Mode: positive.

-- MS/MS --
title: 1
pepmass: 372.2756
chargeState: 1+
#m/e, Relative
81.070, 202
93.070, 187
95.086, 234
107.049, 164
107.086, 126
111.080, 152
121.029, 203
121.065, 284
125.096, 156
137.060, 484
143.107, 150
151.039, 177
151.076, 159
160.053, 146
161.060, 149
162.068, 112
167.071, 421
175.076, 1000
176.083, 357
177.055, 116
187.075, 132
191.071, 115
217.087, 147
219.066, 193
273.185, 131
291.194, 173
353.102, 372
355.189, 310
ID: Ion formula probably C20H38NO5+. Retention time: 3.7 min.
Peak assignments: 291.194 C18H27O3+ (C2H11NO2 lost) | 273.185 C18H25O2+ (C2H13NO3 lost) | 191.071 C11H11O3+ | 187.075 C12H11O2+ | 177.055 C10H9O3+ | 176.083 C11H12O2+• | 175.076 C11H11O2+ | 167.071 C9H11O3+ | 162.068 C10H10O2+• | 161.060 C10H9O2+ | 160.053 C10H8O2+• | 151.076 C9H11O2+ | 151.039 C8H7O3+ | 143.107 C8H15O2+ | 137.060 C8H9O2+ | 125.096 C8H13O+ | 121.065 C8H9O+ | 121.029 C7H5O2+ | 111.080 C7H11O+ | 107.086 C8H11+ | 107.049 C7H7O+ | 95.086 C7H11+ | 93.070 C7H9+ | 81.070 C6H9+

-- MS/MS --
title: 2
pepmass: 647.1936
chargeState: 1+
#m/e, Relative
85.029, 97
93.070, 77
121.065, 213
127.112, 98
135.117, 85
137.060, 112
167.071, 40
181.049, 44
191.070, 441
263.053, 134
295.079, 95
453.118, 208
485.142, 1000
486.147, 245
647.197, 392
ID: Ion formula probably C29H36NaO15+. Retention time: 3.7 min.
Peak assignments: 647.197 C29H36NaO15+ precursor | 485.142 C23H26NaO10+ | 453.118 C22H22NaO9+ | 295.079 C12H16NaO7+ | 263.053 C11H12NaO6+ | 191.070 C11H11O3+ | 181.049 C9H9O4+ | 167.071 C9H11O3+ | 137.060 C8H9O2+ | 135.117 C10H15+ | 127.112 C8H15O+ | 121.065 C8H9O+ | 93.070 C7H9+ | 85.029 C4H5O2+

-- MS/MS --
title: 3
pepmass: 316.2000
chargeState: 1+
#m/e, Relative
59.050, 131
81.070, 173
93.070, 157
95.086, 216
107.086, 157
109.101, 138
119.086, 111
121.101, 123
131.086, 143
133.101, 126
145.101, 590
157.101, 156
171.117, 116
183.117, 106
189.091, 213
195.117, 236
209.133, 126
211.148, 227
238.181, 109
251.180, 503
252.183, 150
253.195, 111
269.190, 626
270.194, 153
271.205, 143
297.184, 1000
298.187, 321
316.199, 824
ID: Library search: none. Tentative formulas, best first: C18H26N3O2+ (83% of fragment height). The first would be C18H25N3O2 as [M+H]+. Under C18H26N3O2+: main product ions: 238.181 C14H24NO2+, 211.148 C16H19+, 209.133 C16H17+, 195.117 C15H15+, 189.091 C12H13O2+, 183.117 C14H15+, 171.117 C13H15+, 157.101 C12H13+, 145.101 C11H13+, 133.101 C10H13+, 131.086 C10H11+, 121.101 C9H13+, 119.086 C9H11+, 109.101 C8H13+, 107.086 C8H11+, 95.086 C7H11+, 93.070 C7H9+, 81.070 C6H9+, 59.050 C3H7O+. Retention time: 3.8 min.

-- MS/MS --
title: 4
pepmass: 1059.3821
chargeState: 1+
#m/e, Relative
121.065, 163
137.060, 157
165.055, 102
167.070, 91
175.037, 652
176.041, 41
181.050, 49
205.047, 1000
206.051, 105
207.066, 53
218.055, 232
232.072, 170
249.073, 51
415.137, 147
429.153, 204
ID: Ion formula probably C53H64NaO21+. Retention time: 3.7 min.
Peak assignments: 249.073 C11H14NaO5+ | 232.072 C11H13NaO4+• | 218.055 C10H11NaO4+• | 207.066 C11H11O4+ | 205.047 C9H10NaO4+ | 181.050 C9H9O4+ | 175.037 C8H8NaO3+ | 167.070 C9H11O3+ | 165.055 C9H9O3+ | 137.060 C8H9O2+ | 121.065 C8H9O+

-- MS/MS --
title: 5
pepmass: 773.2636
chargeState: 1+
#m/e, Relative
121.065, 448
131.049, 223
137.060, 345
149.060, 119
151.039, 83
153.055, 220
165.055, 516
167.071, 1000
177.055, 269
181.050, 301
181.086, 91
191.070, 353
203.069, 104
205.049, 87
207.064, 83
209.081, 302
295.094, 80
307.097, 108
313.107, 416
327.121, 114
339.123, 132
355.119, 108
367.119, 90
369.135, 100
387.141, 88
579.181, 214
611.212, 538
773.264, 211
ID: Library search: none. No confident formula. Mass differences fit C6H10O5 to 611.212. Retention time: 3.7 min.

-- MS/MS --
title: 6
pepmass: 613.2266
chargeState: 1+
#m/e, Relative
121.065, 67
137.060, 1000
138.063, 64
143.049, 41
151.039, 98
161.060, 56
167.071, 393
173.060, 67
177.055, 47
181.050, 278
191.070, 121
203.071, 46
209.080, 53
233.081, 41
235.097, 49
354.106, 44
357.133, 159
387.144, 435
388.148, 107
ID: Ion C32H37O12+, likely [M+H]+ of C32H36O12; structure open. Class: Furanoid lignans. Retention time: 3.6 min.
Peak assignments: 387.144 C21H23O7+ | 357.133 C20H21O6+ | 235.097 C13H15O4+ | 233.081 C13H13O4+ | 209.080 C11H13O4+ | 203.071 C12H11O3+ | 191.070 C11H11O3+ | 181.050 C9H9O4+ | 177.055 C10H9O3+ | 173.060 C11H9O2+ | 167.071 C9H11O3+ | 161.060 C10H9O2+ | 151.039 C8H7O3+ | 143.049 C10H7O+ | 137.060 C8H9O2+ | 121.065 C8H9O+

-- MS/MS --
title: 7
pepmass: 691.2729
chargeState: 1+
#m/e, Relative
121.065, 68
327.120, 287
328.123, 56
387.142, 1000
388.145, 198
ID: Ion formula probably C36H44NaO12+. Retention time: 3.7 min.
Peak assignments: 387.142 C19H24NaO7+ | 327.120 C17H20NaO5+ | 121.065 C8H9O+

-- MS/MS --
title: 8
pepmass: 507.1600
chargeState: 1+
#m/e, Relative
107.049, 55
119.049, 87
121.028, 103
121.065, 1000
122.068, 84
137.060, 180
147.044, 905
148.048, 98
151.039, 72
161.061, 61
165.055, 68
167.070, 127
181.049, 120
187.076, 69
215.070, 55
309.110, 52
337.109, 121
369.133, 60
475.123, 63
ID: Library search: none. Tentative formulas, best first: C23H27N2O11+ (100% of fragment height). Low-mass fragments fit 107.049 C7H7O+. Retention time: 3.7 min.

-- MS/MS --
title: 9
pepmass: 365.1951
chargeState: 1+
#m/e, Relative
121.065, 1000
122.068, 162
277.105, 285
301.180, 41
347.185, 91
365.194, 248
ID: Ion C20H29O6+, likely [M+H]+ of C20H28O6; structure open. A better scan would help confirm this. Retention time: 3.8 min.
Peak assignments: 365.194 C20H29O6+ precursor | 347.185 C20H27O5+ (H2O lost) | 301.180 C19H25O3+ (CH2O2 + H2O lost) | 121.065 C8H9O+

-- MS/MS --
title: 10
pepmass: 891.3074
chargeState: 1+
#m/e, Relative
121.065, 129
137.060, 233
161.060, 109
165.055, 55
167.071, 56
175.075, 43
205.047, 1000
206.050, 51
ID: Ion formula probably C44H52NaO18+. Another ion of the same compound would help confirm this. Retention time: 3.7 min.
Peak assignments: 205.047 C9H10NaO4+ | 175.075 C11H11O2+ | 167.071 C9H11O3+ | 165.055 C9H9O3+ | 161.060 C10H9O2+ | 137.060 C8H9O2+ | 121.065 C8H9O+

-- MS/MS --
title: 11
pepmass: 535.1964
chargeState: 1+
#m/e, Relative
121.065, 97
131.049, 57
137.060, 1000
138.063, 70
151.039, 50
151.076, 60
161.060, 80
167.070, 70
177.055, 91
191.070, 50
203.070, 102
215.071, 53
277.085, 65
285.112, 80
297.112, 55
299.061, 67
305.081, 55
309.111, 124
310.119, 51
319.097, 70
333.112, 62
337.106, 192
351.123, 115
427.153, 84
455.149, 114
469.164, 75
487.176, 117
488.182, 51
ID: Tentatively COc1cc(C2Oc3c(OC)cc(C4Oc5c(OC)cc(C=CC=O)cc5C4CO)cc3C2CO)ccc1O or a related isomer (C30H30O9, [M+H]+). Retention time: 3.8 min.
Ranked candidates for C30H30O9 [M+H]+: 43% COc1cc(C2Oc3c(OC)cc(C4Oc5c(OC)cc(C=CC=O)cc5C4CO)cc3C2CO)ccc1O | 57% not listed
Peak assignments: 487.176 C29H27O7+ (CH4O2 lost) | 469.164 C29H25O6+ (CH6O3 lost) | 455.149 C28H23O6+ (C2H8O3 lost) | 427.153 C27H23O5+ | 351.123 C21H19O5+ | 337.106 C20H17O5+ | 333.112 C21H17O4+ | 319.097 C20H15O4+ | 309.111 C19H17O4+ | 305.081 C19H13O4+ | 297.112 C18H17O4+ | 285.112 C17H17O4+ | 277.085 C18H13O3+ | 215.071 C13H11O3+ | 203.070 C12H11O3+ | 191.070 C11H11O3+ | 177.055 C10H9O3+ | 167.070 C9H11O3+ | 161.060 C10H9O2+ | 151.076 C9H11O2+ | 151.039 C8H7O3+ | 137.060 C8H9O2+ | 131.049 C9H7O+ | 121.065 C8H9O+

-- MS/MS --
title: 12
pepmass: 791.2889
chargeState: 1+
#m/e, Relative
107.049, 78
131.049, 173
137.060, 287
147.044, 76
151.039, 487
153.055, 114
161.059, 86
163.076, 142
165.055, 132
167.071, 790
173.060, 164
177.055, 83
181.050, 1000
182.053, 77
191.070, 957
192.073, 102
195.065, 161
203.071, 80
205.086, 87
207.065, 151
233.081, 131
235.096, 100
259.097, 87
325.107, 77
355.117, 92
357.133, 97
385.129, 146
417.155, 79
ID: Ion formula probably C42H47O15+. Retention time: 3.8 min.
Peak assignments: 417.155 C22H25O8+ | 385.129 C21H21O7+ | 357.133 C20H21O6+ | 355.117 C20H19O6+ | 325.107 C19H17O5+ | 259.097 C15H15O4+ | 235.096 C13H15O4+ | 233.081 C13H13O4+ | 207.065 C11H11O4+ | 205.086 C12H13O3+ | 203.071 C12H11O3+ | 195.065 C10H11O4+ | 191.070 C11H11O3+ | 181.050 C9H9O4+ | 177.055 C10H9O3+ | 173.060 C11H9O2+ | 167.071 C9H11O3+ | 165.055 C9H9O3+ | 163.076 C10H11O2+ | 161.059 C10H9O2+ | 153.055 C8H9O3+ | 151.039 C8H7O3+ | 147.044 C9H7O2+ | 137.060 C8H9O2+ | 131.049 C9H7O+ | 107.049 C7H7O+

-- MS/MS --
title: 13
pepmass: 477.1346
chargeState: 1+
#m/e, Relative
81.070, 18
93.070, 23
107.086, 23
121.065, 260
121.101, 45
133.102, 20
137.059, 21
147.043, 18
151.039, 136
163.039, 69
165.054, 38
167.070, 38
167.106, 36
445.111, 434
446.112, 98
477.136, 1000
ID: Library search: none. Tentative formulas, best first: C18H25N2O13+ (93% of fragment height). Low-mass fragments fit 121.101 C9H13+, 107.086 C8H11+, 93.070 C7H9+. Retention time: 3.8 min.

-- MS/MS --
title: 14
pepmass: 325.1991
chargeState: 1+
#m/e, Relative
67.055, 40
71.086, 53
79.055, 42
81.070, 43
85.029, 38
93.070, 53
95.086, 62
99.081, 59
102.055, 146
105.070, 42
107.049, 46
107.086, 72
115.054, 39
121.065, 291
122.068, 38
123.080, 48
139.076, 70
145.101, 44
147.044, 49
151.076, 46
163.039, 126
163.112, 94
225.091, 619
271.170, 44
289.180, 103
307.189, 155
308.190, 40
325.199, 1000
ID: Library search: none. No confident formula. Mass differences fit H2O to 307.189. Low-mass fragments fit 145.101 C11H13+, 115.054 C9H7+, 107.086 C8H11+, 105.070 C8H9+, 102.055 C4H8NO2+, 95.086 C7H11+, 93.070 C7H9+, 85.029 C4H5O2+, 81.070 C6H9+, 79.055 C6H7+, 71.086 C5H11+, 67.055 C5H7+. Retention time: 3.7 min.

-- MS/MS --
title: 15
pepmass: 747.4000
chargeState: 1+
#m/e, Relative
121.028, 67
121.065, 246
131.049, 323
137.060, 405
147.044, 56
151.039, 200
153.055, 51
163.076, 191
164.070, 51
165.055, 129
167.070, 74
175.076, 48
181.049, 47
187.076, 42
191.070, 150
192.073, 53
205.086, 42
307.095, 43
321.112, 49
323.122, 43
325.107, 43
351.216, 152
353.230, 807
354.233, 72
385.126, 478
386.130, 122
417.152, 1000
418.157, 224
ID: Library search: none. No confident formula. Low-mass fragments fit 153.055 C8H9O3+, 121.065 C8H9O+. Retention time: 3.9 min.

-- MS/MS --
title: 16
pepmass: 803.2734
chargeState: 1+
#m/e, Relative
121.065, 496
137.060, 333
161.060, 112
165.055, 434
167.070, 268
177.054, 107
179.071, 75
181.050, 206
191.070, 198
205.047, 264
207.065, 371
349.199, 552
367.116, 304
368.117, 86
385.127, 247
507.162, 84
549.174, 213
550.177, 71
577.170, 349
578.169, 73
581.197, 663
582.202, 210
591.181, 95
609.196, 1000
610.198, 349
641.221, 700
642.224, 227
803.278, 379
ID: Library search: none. No confident formula. Mass differences fit C6H10O5 to 641.221. Retention time: 3.7 min.

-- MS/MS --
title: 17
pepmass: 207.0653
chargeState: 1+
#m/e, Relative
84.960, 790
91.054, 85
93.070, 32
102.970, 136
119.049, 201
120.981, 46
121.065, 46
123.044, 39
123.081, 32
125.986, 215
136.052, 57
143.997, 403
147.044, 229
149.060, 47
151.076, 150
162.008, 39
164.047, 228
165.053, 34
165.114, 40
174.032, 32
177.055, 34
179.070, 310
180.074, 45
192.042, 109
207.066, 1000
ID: Ion formula probably C11H11O4+. Retention time: 3.7 min.

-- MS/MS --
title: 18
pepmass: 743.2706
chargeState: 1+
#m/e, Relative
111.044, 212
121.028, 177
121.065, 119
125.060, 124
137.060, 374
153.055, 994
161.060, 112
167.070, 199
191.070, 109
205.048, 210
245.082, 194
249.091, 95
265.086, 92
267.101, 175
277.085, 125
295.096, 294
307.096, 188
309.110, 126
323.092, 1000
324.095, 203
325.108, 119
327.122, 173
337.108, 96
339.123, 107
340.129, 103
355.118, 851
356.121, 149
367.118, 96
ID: Ion formula probably C41H43O13+. Another ion of the same compound would help confirm this. Retention time: 3.7 min.
Peak assignments: 367.118 C21H19O6+ | 355.118 C20H19O6+ | 339.123 C20H19O5+ | 337.108 C20H17O5+ | 327.122 C19H19O5+ | 325.108 C19H17O5+ | 323.092 C19H15O5+ | 307.096 C19H15O4+ | 295.096 C18H15O4+ | 277.085 C18H13O3+ | 267.101 C17H15O3+ | 265.086 C17H13O3+ | 249.091 C17H13O2+ | 245.082 C14H13O4+ | 191.070 C11H11O3+ | 167.070 C9H11O3+ | 161.060 C10H9O2+ | 153.055 C8H9O3+ | 137.060 C8H9O2+ | 125.060 C7H9O2+ | 121.065 C8H9O+ | 121.028 C7H5O2+ | 111.044 C6H7O2+

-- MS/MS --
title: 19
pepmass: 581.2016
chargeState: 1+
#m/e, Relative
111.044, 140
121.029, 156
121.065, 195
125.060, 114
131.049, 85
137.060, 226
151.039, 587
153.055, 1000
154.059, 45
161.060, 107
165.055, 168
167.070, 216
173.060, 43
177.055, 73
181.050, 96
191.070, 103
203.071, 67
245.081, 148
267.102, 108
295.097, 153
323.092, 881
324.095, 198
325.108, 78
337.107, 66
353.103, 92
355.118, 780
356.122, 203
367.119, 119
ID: Ion formula probably C31H33O11+. Retention time: 3.8 min.
Peak assignments: 367.119 C21H19O6+ | 355.118 C20H19O6+ | 353.103 C20H17O6+ | 337.107 C20H17O5+ | 325.108 C19H17O5+ | 323.092 C19H15O5+ | 295.097 C18H15O4+ | 267.102 C17H15O3+ | 245.081 C14H13O4+ | 203.071 C12H11O3+ | 191.070 C11H11O3+ | 181.050 C9H9O4+ | 177.055 C10H9O3+ | 173.060 C11H9O2+ | 167.070 C9H11O3+ | 165.055 C9H9O3+ | 161.060 C10H9O2+ | 153.055 C8H9O3+ | 151.039 C8H7O3+ | 137.060 C8H9O2+ | 131.049 C9H7O+ | 125.060 C7H9O2+ | 121.065 C8H9O+ | 121.029 C7H5O2+ | 111.044 C6H7O2+

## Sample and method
Acquired on: Q Exactive
Preparation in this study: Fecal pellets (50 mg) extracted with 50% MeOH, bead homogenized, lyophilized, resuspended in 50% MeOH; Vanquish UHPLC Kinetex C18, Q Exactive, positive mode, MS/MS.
Sample: material: bedding; run type: medium control
Project: ONR RatStudy
Repository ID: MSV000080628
